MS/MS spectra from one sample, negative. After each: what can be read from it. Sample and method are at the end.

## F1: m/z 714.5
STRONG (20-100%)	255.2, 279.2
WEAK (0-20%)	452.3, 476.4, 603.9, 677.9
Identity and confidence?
Tentatively the lipid PE 34:2 (C39H74NO8P, [M-H]-). (p = 0.68).

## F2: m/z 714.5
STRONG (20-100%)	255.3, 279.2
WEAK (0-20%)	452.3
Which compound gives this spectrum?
Probably PE 34:2, C39H74NO8P, as [M-H]-. (p = 0.72).

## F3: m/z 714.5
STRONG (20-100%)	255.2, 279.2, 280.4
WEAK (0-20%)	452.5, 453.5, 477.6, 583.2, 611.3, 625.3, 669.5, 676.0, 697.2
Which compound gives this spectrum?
Fragments: 453.5 C31H65O-, 279.2 C18H31O2-, 255.2 C19H27-. Probably PE 34:2, C39H74NO8P, as [M-H]-. (p = 0.74).

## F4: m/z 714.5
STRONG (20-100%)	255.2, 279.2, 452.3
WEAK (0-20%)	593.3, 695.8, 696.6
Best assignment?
Tentative composition C39H73NO8P-.

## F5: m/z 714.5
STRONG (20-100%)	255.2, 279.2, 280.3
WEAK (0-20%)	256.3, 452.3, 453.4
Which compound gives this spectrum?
Peaks explained: 453.4 C27H50O3P-, 279.2 C18H31O2-. Tentative composition C39H73NO8P-. (p = 0.52).

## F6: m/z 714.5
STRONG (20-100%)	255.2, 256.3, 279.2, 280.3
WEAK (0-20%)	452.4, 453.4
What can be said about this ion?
Fragment formulas: 453.4 C24H54O5P-, 279.2 C18H31O2-. Tentatively the lipid PE 34:2 (C39H74NO8P, [M-H]-). (p = 0.69).

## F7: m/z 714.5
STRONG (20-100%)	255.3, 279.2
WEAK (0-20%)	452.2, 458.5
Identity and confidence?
Tentative composition C39H73NO8P-.

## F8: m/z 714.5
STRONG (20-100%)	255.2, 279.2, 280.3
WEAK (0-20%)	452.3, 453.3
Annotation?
Tentatively the lipid PE 34:2 (C39H74NO8P, [M-H]-). (p = 0.66).

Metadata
Mass spectrometer: LTQ-FT
